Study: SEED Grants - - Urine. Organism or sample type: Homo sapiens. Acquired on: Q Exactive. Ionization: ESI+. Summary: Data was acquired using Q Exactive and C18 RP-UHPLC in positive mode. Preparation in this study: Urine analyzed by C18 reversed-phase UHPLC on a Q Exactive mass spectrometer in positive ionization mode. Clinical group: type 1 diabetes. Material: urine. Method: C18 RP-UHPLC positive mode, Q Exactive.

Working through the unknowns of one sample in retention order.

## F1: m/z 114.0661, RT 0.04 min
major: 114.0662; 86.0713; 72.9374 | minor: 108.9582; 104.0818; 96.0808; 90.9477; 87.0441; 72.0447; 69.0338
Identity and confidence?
Tentatively Creatinine, CN1CC(=O)NC1=N (C4H7N3O, [M+H]+).

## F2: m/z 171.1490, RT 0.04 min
major: 171.1492 [C9H19N2O+ (precursor)]; 148.9770; 130.9662; 126.0915 [C7H12NO+ (C2H7N lost)]; 125.9609; 107.9504; 100.0757 [C5H10NO+ (C4H9N lost)]; 89.0709 [C3H9N2O+ (C6H10 lost)]; 83.0856 [C6H11+ (C3H8N2O lost)]; 72.0447 [C3H6NO+ (C6H13N lost)]
What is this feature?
C9H19N2O+; most likely C9H18N2O as [M+H]+. No structure assigned. This scan alone may not settle the call. Confidence 0.77.

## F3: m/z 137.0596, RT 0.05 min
major: 137.0596 [C8H9O2+ (precursor)]; 128.9510; 122.0364 [C7H6O2+•]; 110.0600; 109.0650 [C7H9O+ (CO lost)]; 91.0542 [C7H7+ (CH2O2 lost)]; 83.0492 [C5H7O+ (C3H2O lost)]; 81.0700 [C6H9+ (C2O2 lost)]; 67.0545 [C5H7+ (C3H2O2 lost)]; 55.9349
What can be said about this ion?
C8H9O2+; most likely C8H8O2 as [M+H]+. No structure assigned. Confidence 0.74.

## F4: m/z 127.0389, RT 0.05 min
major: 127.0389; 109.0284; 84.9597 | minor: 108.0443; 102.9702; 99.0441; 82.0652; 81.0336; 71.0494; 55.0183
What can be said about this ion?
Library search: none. Formula: undetermined. Losses from the precursor: H2O to 109.0284, CO to 99.0441, CH2O2 to 81.0336. Fragments with one fitting formula: 109.0284 C6H5O2+, 99.0441 C5H7O2+, 81.0336 C5H5O+, 71.0494 C4H7O+, 55.0183 C3H3O+.

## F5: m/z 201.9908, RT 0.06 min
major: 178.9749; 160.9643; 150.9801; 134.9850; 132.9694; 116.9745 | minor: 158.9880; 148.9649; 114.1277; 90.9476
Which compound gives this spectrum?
Likely inorganic or metal-containing ion. Confidence 0.80.

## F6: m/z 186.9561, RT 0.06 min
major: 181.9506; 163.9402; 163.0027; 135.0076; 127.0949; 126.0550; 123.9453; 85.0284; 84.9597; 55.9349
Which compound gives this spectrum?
Likely inorganic or metal-containing ion. This scan alone may not settle the call. Confidence 0.78.

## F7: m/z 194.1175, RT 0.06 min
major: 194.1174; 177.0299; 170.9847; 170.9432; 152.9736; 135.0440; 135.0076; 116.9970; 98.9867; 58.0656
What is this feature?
Composition C11H16NO2+; not identified further.

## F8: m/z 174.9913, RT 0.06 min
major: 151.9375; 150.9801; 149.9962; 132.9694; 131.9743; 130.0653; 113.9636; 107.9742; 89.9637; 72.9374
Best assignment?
Likely inorganic or metal-containing ion. Confidence 0.80.
